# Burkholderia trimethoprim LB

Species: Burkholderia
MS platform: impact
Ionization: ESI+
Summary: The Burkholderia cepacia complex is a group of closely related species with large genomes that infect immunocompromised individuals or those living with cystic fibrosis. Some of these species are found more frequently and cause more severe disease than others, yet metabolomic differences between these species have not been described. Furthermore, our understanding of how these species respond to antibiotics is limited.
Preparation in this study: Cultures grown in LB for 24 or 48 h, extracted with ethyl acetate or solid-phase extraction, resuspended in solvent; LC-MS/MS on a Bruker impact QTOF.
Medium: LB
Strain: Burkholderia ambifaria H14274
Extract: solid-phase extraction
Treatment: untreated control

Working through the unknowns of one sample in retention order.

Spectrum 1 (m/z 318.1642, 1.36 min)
[70.0648 9780] [C4H8N+] [84.0806 5850] [C5H10N+]
[120.0807 2330] [125.0710 2281] [C6H9N2O+ (loss of C7H15NO5)]
[129.1020 1930] [C6H13N2O+ (loss of C7H11NO5)] [130.0862 1812] [C6H12NO2+ (loss of C7H12N2O4)]
[147.1129 2125] [C6H15N2O2+ (loss of C7H9NO4)] [153.1023 1938] [C8H13N2O+ (loss of C5H11NO5)]
[227.1179 3037] [244.1656 4607] [C11H22N3O3+ (loss of C2H2O3)]
[255.1129 2235] [286.1656 10000]
[300.1703 5073] [318.1649 3792] [precursor]
What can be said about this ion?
Ion formula probably C13H24N3O6+. The call may need more than this one scan. Estimated probability 0.56.
Candidates for C13H23N3O6 [M+H]+, with the chance of each: Leu-Asp-Ala, CC(C)CC(N)C(=O)NC(CC(=O)O)C(=O)NC(C)C(=O)O 8%; Ile-Asp-Ala, CCC(C)C(N)C(=O)NC(CC(=O)O)C(=O)NC(C)C(=O)O 5%; other 87%

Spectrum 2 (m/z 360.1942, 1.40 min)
[70.0649 7754] [C4H8N+] [72.0812 545] [C4H10N+]
[86.0967 1058] [C5H12N+] [104.0530 2671] [C4H10NS+]
[110.0710 751] [C5H8N3+] [116.0704 1285] [C5H10NO2+]
[120.0806 580] [201.1057 977] [C9H17N2OS+ (loss of C7H13NO3)]
[217.1336 613] [C13H17N2O+ (loss of C3H13NO3S)] [229.1004 1578] [C10H17N2O2S+ (loss of C6H13NO2)]
[229.1547 10000] [C11H21N2O3+ (loss of C5H9NOS)] [230.1581 1005]
[245.1284 695] [C14H17N2O2+ (loss of C2H13NO2S)] [360.1948 9258] [precursor]
Which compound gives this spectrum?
Ion C16H30N3O4S+, likely [M+H]+ of C16H29N3O4S; structure open. Estimated probability 0.77.
Candidates for C16H29N3O4S [M+H]+, with the chance of each: Met-Pro-Ile, CCC(C)C(NC(=O)C1CCCN1C(=O)C(N)CCSC)C(=O)O 19%; Met-Pro-Leu, CSCCC(N)C(=O)N1CCCC1C(=O)NC(CC(C)C)C(=O)O 8%; Met-Ile-Pro, CCC(C)C(NC(=O)C(N)CCSC)C(=O)N1CCCC1C(=O)O 7%; Met-Leu-Pro, CSCCC(N)C(=O)NC(CC(C)C)C(=O)N1CCCC1C(=O)O 3%; other 63%

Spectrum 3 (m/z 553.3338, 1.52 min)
[70.0651 3538] [C4H8N+] [86.0963 1096] [C5H12N+]
[120.0807 757] [130.0491 1024]
[136.0754 823] [C8H10NO+] [147.0761 4458] [C5H11N2O3+]
[183.1494 2062] [203.1032 674]
[211.1436 2426] [C11H19N2O2+] [227.1035 854]
[229.1552 895] [C11H21N2O3+] [244.1289 7319] [C10H18N3O4+]
[245.1126 2600] [C10H17N2O5+] [553.3333 10000] [precursor]
Identity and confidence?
[M+H]+ of C26H44N6O7; a weak lead is CC(C)CC(N)C(=O)N1CCCC1C(=O)NC(C(=O)N1CCCC1C(=O)NC(CCC(N)=O)C(=O)O)C(C)C or something close to it. Estimated probability 0.52.
Candidates for C26H44N6O7 [M+H]+, with the chance of each: CC(C)CC(N)C(=O)N1CCCC1C(=O)NC(C(=O)N1CCCC1C(=O)NC(CCC(N)=O)C(=O)O)C(C)C 52%; other 48%

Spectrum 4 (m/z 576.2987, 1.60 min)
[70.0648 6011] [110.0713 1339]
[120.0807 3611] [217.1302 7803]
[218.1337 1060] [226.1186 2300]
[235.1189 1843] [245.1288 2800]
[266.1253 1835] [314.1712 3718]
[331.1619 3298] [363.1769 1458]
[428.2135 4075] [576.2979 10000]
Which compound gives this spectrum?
By mass alone: 70.0648 C4H8N+. Often a marker: 70.0648 (proline immonium); isomers are possible.

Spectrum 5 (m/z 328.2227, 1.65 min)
[70.0649 7134] [C4H8N+] [71.0682 278]
[72.0800 1243] [C4H10N+] [86.0964 947] [C5H12N+]
[116.0705 472] [C5H10NO2+] [169.1335 1114] [C9H17N2O+ (loss of C7H13NO3)]
[183.1497 657] [185.1649 284]
[197.1287 2122] [C10H17N2O2+ (loss of C6H13NO2)] [211.1438 970] [C11H19N2O2+ (loss of C5H11NO2)]
[215.1387 1606] [C10H19N2O3+ (loss of C6H11NO)] [229.1551 10000] [C11H21N2O3+ (loss of C5H9NO)]
[230.1588 1176] [328.2234 6455] [precursor]
Identity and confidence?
[M+H]+ of C16H29N3O4; a weak lead is Diprotin B, CC(C)CC(NC(=O)C1CCCN1C(=O)C(N)C(C)C)C(=O)O or something close to it. Likely class: Carboxylic acids and derivatives. Estimated probability 0.52.
Candidates for C16H29N3O4 [M+H]+, with the chance of each: Diprotin B, CC(C)CC(NC(=O)C1CCCN1C(=O)C(N)C(C)C)C(=O)O 30%; CCC(C)C(NC(=O)C1CCCN1C(=O)C(N)C(C)C)C(=O)O 11%; other 59%

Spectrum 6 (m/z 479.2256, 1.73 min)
[84.9595 869] [144.0812 1028] [C10H10N+]
[210.0789 384] [217.0980 1193]
[218.0994 390] [219.1109 350]
[235.0744 328] [251.0838 470]
[253.0857 374] [281.0806 1088]
[283.1053 10000] [284.1089 1857]
[299.0908 865] [317.1022 365]
What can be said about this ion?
Ion formula probably C24H32N4NaO5+. Another ion of the same compound would help confirm this. Estimated probability 0.63.

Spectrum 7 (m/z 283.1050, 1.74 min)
[70.0653 673] [C4H8N+] [84.9597 1099]
[110.0709 443] [147.0925 535] [C9H11N2+ (loss of C5H5NaO3)]
[148.0945 436] [283.1052 10000] [precursor]
Annotation?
Composition C14H16N2NaO3+; not identified further. Another ion of the same compound would help confirm this. Estimated probability 0.98.

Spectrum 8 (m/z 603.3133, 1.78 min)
[70.0650 3674] [C4H8N+] [72.0810 666] [C4H10N+]
[130.0494 531] [C5H8NO3+] [136.0757 2261] [C8H10NO+]
[147.0763 3660] [C5H11N2O3+] [169.1332 2639] [C9H17N2O+]
[197.1287 3086] [C10H17N2O2+] [227.1023 1592] [C10H15N2O4+]
[233.1286 1633] [C13H17N2O2+] [244.1290 10000] [C10H18N3O4+]
[245.1332 1328] [261.1242 1046] [C14H17N2O3+]
[280.0971 582] [C17H14NO3+] [603.3121 9097] [precursor]
Annotation?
[M+H]+ of C29H42N6O8; probably CC(C)C(N)C(=O)N1CCCC1C(=O)NC(Cc1ccc(O)cc1)C(=O)N1CCCC1C(=O)NC(CCC(N)=O)C(=O)O or a near isomer. Likely class: Polypeptides. Estimated probability 0.79.
Candidates for C29H42N6O8 [M+H]+, with the chance of each: CC(C)C(N)C(=O)N1CCCC1C(=O)NC(Cc1ccc(O)cc1)C(=O)N1CCCC1C(=O)NC(CCC(N)=O)C(=O)O 79%; other 21%

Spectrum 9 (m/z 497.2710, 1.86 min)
[70.0646 2800] [C4H8N+] [86.0960 298]
[127.0869 3550] [C6H11N2O+] [128.0903 270]
[133.0604 592] [C4H9N2O3+] [155.0812 2720] [C7H11N2O2+]
[156.0847 274] [213.0870 958]
[230.1136 10000] [C9H16N3O4+] [231.1162 1085]
[261.1233 429] [C14H17N2O3+] [268.1644 243]
[369.2073 388] [497.2718 3574] [precursor]
What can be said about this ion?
[M+H]+ of C22H36N6O7; a weak lead is CCC(C)C(NC(=O)C1CCCN1C(=O)CN)C(=O)N1CCCC1C(=O)NC(CC(N)=O)C(=O)O or something close to it. Likely class: Polypeptides. Estimated probability 0.52.
Candidates for C22H36N6O7 [M+H]+, with the chance of each: CCC(C)C(NC(=O)C1CCCN1C(=O)CN)C(=O)N1CCCC1C(=O)NC(CC(N)=O)C(=O)O 30%; CC(C)CC(NC(=O)C1CCCN1C(=O)CN)C(=O)N1CCCC1C(=O)NC(CC(N)=O)C(=O)O (in silico) 10%; other 60%

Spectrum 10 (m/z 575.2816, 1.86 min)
[70.0649 5737] [C4H8N+] [110.0714 1398] [C5H8N3+]
[120.0806 3584] [126.0551 1061] [C6H8NO2+]
[217.1234 3914] [C14H17O2+] [226.1190 2064] [C10H16N3O3+]
[234.1091 964] [C8H16N3O5+] [235.1188 1359]
[245.1279 1100] [C14H17N2O2+] [266.1258 1301]
[314.1717 1555] [C14H24N3O5+] [331.1614 2888] [C13H23N4O6+]
[428.2136 1360] [C18H30N5O7+ (loss of C9H9NO)] [575.2806 10000] [precursor]
Which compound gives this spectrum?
[M+H]+ of C27H38N6O8; probably NC(=O)CCC(NC(=O)C1CCCN1C(=O)C1CCCN1C(=O)C(N)Cc1ccccc1)C(=O)NC(CO)C(=O)O or a near isomer. Estimated probability 0.76.
Candidates for C27H38N6O8 [M+H]+, with the chance of each: NC(=O)CCC(NC(=O)C1CCCN1C(=O)C1CCCN1C(=O)C(N)Cc1ccccc1)C(=O)NC(CO)C(=O)O 76%; other 24%

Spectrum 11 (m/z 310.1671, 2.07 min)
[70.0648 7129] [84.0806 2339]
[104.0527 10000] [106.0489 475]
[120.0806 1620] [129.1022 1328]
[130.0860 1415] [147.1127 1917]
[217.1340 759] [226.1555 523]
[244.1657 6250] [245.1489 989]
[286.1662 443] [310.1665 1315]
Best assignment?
By mass alone: 84.0806 C5H10N+, 70.0648 C4H8N+. Often a marker: 84.0806 (lysine or pipecolate immonium), 70.0648 (proline immonium); isomers are possible.

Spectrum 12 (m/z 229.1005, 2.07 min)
[70.0646 845] [C4H8N+ (loss of C6H9NO2S)] [84.0447 365]
[125.0708 3384] [C6H9N2O+ (loss of C4H8OS)] [126.0737 216]
[153.1020 580] [C8H13N2O+ (loss of C2H4OS)] [181.0971 10000] [C9H13N2O2+ (loss of CH4S)]
[182.0997 1180] [229.1007 938] [precursor]
Best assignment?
[M+H]+ of C10H16N2O2S; a weak lead is cyclo(methionylpropyl), CSCCC1NC(=O)C2CCCN2C1=O or something close to it. Estimated probability 0.60.
Candidates for C10H16N2O2S [M+H]+, with the chance of each: cyclo(methionylpropyl), CSCCC1NC(=O)C2CCCN2C1=O 60%; other 40%

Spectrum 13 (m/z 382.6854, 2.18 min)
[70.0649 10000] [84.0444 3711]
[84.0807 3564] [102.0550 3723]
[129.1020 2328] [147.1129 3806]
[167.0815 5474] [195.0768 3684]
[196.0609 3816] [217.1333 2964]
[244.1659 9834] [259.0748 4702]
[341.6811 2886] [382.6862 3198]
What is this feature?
By mass alone: 102.0550 C4H8NO2+, 84.0807 C5H10N+, 84.0444 C4H6NO+, 70.0649 C4H8N+. Often a marker: 84.0807 (lysine or pipecolate immonium), 84.0444 (glutamate or glutamine fragment), 70.0649 (proline immonium); isomers are possible.

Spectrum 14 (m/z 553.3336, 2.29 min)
[70.0649 3518] [C4H8N+] [72.0805 618] [C4H10N+]
[86.0959 1118] [C5H12N+] [98.0604 655] [C5H8NO+]
[130.0502 912] [C5H8NO3+] [136.0757 764] [C8H10NO+]
[147.0762 4036] [C5H11N2O3+] [183.1493 2329]
[211.1438 2264] [C11H19N2O2+] [227.1040 1193]
[229.1558 966] [C11H21N2O3+] [244.1295 8008] [C10H18N3O4+]
[245.1136 3071] [553.3342 10000] [precursor]
Best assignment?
[M+H]+ of C26H44N6O7; a weak lead is CC(C)CC(N)C(=O)N1CCCC1C(=O)NC(C(=O)N1CCCC1C(=O)NC(CCC(N)=O)C(=O)O)C(C)C or something close to it. Estimated probability 0.53.
Candidates for C26H44N6O7 [M+H]+, with the chance of each: CC(C)CC(N)C(=O)N1CCCC1C(=O)NC(C(=O)N1CCCC1C(=O)NC(CCC(N)=O)C(=O)O)C(C)C 53%; other 47%

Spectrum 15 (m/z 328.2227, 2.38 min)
[70.0649 8667] [C4H8N+] [71.0679 467]
[72.0806 1439] [C4H10N+] [86.0962 494] [C5H12N+]
[98.0601 381] [169.1340 862] [C9H17N2O+ (loss of C7H13NO3)]
[183.1496 262] [197.1286 1788] [C10H17N2O2+ (loss of C6H13NO2)]
[211.1434 203] [215.1394 973] [C10H19N2O3+ (loss of C6H11NO)]
[229.1546 10000] [C11H21N2O3+ (loss of C5H9NO)] [230.1582 1385]
[328.2229 5786] [precursor]
Annotation?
[M+H]+ of C16H29N3O4; a weak lead is Diprotin B, CC(C)CC(NC(=O)C1CCCN1C(=O)C(N)C(C)C)C(=O)O or something close to it. Likely class: Carboxylic acids and derivatives. Estimated probability 0.52.
Candidates for C16H29N3O4 [M+H]+, with the chance of each: Diprotin B, CC(C)CC(NC(=O)C1CCCN1C(=O)C(N)C(C)C)C(=O)O 30%; CCC(C)C(NC(=O)C1CCCN1C(=O)C(N)C(C)C)C(=O)O 11%; other 59%

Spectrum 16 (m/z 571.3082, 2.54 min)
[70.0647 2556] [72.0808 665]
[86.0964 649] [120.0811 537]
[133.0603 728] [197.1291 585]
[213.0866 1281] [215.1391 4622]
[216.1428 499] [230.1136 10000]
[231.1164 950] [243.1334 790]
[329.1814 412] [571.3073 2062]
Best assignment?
By mass alone: 86.0964 C5H12N+, 72.0808 C4H10N+, 70.0647 C4H8N+. Often a marker: 70.0647 (proline immonium); isomers are possible.

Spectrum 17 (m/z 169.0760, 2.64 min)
[115.0540 1730] [C9H7+ (loss of C2H2N2)] [116.0568 227]
[142.0653 402] [C10H8N+ (loss of HCN)] [149.1083 131]
[167.1182 280] [169.0762 10000] [precursor]
What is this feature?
[M+H]+ of C11H8N2; best candidate, uncertain: Norharman, c1ccc2c(c1)[nH]c1cnccc12. Likely class: Indoles and derivatives. Estimated probability 0.55.
Candidates for C11H8N2 [M+H]+, with the chance of each: Norharman, c1ccc2c(c1)[nH]c1cnccc12 55%; 5-Carboline, c1ccc2c(c1)[nH]c1ccncc12 4%; other 41%

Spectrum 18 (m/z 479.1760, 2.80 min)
[70.0651 247] [110.0713 478] [C5H8N3+]
[138.0520 285] [237.1211 398]
[251.0829 10000] [252.0854 1156]
[253.0808 308] [263.0632 271]
[281.0745 230] [378.1271 457]
[477.1947 1940]
Identity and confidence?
Ion formula probably C20H32N4NaO4S2+. Estimated probability 0.85.

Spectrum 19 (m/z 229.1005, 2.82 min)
[70.0647 593] [C4H8N+ (loss of C6H9NO2S)] [84.0442 326]
[125.0709 2761] [C6H9N2O+ (loss of C4H8OS)] [153.1018 516] [C8H13N2O+ (loss of C2H4OS)]
[181.0971 10000] [C9H13N2O2+ (loss of CH4S)] [182.1004 1019]
[229.1007 675] [precursor]
Which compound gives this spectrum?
[M+H]+ of C10H16N2O2S; a weak lead is cyclo(methionylpropyl), CSCCC1NC(=O)C2CCCN2C1=O or something close to it. Estimated probability 0.60.
Candidates for C10H16N2O2S [M+H]+, with the chance of each: cyclo(methionylpropyl), CSCCC1NC(=O)C2CCCN2C1=O 60%; other 40%

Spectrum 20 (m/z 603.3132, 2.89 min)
[70.0649 2942] [C4H8N+] [130.0500 540] [C5H8NO3+]
[136.0758 1768] [C8H10NO+] [147.0766 3433] [C5H11N2O3+]
[169.1338 2253] [C9H17N2O+] [197.1288 2278] [C10H17N2O2+]
[198.1308 336] [227.1032 903]
[233.1290 1240] [C13H17N2O2+] [244.1297 10000] [C10H18N3O4+]
[245.1327 1160] [261.1243 660] [C14H17N2O3+]
[407.1939 412] [603.3135 7803] [precursor]
Annotation?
[M+H]+ of C29H42N6O8; probably CC(C)C(N)C(=O)N1CCCC1C(=O)NC(Cc1ccc(O)cc1)C(=O)N1CCCC1C(=O)NC(CCC(N)=O)C(=O)O or a near isomer. Likely class: Polypeptides. Estimated probability 0.79.
Candidates for C29H42N6O8 [M+H]+, with the chance of each: CC(C)C(N)C(=O)N1CCCC1C(=O)NC(Cc1ccc(O)cc1)C(=O)N1CCCC1C(=O)NC(CCC(N)=O)C(=O)O 79%; other 21%

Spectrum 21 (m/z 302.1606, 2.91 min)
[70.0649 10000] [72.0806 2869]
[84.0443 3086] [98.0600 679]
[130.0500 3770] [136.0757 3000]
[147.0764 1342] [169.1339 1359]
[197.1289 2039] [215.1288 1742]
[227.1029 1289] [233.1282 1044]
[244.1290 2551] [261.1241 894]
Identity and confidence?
By mass alone: 130.0500 C5H8NO3+, 84.0443 C4H6NO+, 72.0806 C4H10N+, 70.0649 C4H8N+. Often a marker: 84.0443 (glutamate or glutamine fragment), 70.0649 (proline immonium); isomers are possible.

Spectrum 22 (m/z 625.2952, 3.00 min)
[70.0655 479] [C4H8N+] [169.1334 363] [C9H17N2O+]
[183.1500 399] [197.1284 680] [C10H17N2O2+]
[211.1440 525] [C11H19N2O2+] [217.1198 547]
[266.1109 378] [354.1796 479]
[400.1837 622] [497.2376 2603]
[498.2423 548] [580.2747 1180] [C28H39N5NaO7+ (loss of CH3NO)]
[581.2774 532] [625.2943 10000] [precursor]
Identity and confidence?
Ion formula probably C29H42N6NaO8+. Another ion of the same compound would help confirm this. Estimated probability 0.67.

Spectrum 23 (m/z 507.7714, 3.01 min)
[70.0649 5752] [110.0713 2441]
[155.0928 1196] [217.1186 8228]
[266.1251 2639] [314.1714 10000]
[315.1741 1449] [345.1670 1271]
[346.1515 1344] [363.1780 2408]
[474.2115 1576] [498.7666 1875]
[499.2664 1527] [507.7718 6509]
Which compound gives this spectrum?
By mass alone: 70.0649 C4H8N+. Often a marker: 70.0649 (proline immonium); isomers are possible.

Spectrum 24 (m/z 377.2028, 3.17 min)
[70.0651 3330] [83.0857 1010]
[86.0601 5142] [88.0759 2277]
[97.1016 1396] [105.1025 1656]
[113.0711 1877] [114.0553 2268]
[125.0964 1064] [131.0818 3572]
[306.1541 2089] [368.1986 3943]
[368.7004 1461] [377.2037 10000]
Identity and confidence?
By mass alone: 114.0553 C5H8NO2+, 113.0711 C5H9N2O+, 105.1025 C4H13N2O+, 97.1016 C7H13+, 88.0759 C4H10NO+, 86.0601 C4H8NO+, 83.0857 C6H11+, 70.0651 C4H8N+. Often a marker: 70.0651 (proline immonium); isomers are possible.

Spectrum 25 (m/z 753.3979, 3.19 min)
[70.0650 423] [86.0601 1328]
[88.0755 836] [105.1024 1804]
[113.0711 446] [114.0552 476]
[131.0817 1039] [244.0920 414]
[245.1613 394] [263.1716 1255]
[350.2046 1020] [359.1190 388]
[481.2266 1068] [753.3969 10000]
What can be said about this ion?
By mass alone: 114.0552 C5H8NO2+, 113.0711 C5H9N2O+, 105.1024 C4H13N2O+, 88.0755 C4H10NO+, 86.0601 C4H8NO+, 70.0650 C4H8N+. Often a marker: 70.0650 (proline immonium); isomers are possible.

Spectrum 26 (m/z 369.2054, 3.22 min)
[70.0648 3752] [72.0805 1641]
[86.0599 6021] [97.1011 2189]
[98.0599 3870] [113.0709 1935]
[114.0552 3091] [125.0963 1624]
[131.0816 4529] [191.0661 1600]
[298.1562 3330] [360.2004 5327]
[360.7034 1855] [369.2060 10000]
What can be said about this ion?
By mass alone: 114.0552 C5H8NO2+, 113.0709 C5H9N2O+, 97.1011 C7H13+, 86.0599 C4H8NO+, 72.0805 C4H10N+, 70.0648 C4H8N+. Often a marker: 70.0648 (proline immonium); isomers are possible.

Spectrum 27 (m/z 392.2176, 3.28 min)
[70.0651 9512] [C4H8N+] [84.0805 731] [C5H10N+]
[86.0966 2898] [C5H12N+] [120.0812 1033]
[133.0604 631] [C4H9N2O3+] [182.0814 583] [C9H12NO3+]
[183.1505 848] [211.1445 5630] [C11H19N2O2+ (loss of C9H11NO3)]
[245.1145 682] [C10H17N2O5+ (loss of C10H13N)] [263.1386 585] [C14H19N2O3+ (loss of C6H11NO2)]
[279.1344 10000] [C14H19N2O4+ (loss of C6H11NO)] [280.1376 1368]
[336.1824 569] [C18H26NO5+ (loss of C2H4N2)] [392.2184 8735] [precursor]
Annotation?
[M+H]+ of C20H29N3O5; a weak lead is Ile-Pro-Tyr, CCC(C)C(N)C(=O)N1CCCC1C(=O)NC(Cc1ccc(O)cc1)C(=O)O or something close to it. Likely class: Carboxylic acids and derivatives. Estimated probability 0.53.
Candidates for C20H29N3O5 [M+H]+, with the chance of each: Ile-Pro-Tyr, CCC(C)C(N)C(=O)N1CCCC1C(=O)NC(Cc1ccc(O)cc1)C(=O)O 29%; Leu-Pro-Tyr, CC(C)CC(N)C(=O)N1CCCC1C(=O)NC(Cc1ccc(O)cc1)C(=O)O 15%; other 56%

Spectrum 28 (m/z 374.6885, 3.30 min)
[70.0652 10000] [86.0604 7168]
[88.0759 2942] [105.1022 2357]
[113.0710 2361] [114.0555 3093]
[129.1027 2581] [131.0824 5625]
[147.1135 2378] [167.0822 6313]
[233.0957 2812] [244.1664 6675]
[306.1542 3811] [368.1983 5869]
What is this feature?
By mass alone: 114.0555 C5H8NO2+, 113.0710 C5H9N2O+, 105.1022 C4H13N2O+, 88.0759 C4H10NO+, 86.0604 C4H8NO+, 70.0652 C4H8N+. Often a marker: 70.0652 (proline immonium); isomers are possible.

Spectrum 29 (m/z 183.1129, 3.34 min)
[86.0962 1260] [C5H12N+ (loss of C4H3NO2)] [98.0963 419] [C6H12N+ (loss of C3H3NO2)]
[99.0556 779] [C4H7N2O+ (loss of C5H8O)] [112.0623 724]
[127.1234 4270] [C7H15N2+ (loss of C2O2)] [138.1287 584]
[155.1185 10000] [C8H15N2O+ (loss of CO)] [156.1209 1082]
[183.1132 2267] [precursor]
Identity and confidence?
Ion C9H15N2O2+, likely [M+H]+ of C9H14N2O2; structure open. Estimated probability 0.78.
Candidates for C9H14N2O2 [M+H]+, with the chance of each: Cyclo(dehydroala-Leu), C=C1NC(=O)C(CC(C)C)NC1=O 25%; Brevibactin B, CC=C1NC(=O)C(C(C)C)NC1=O 4%; other 71%
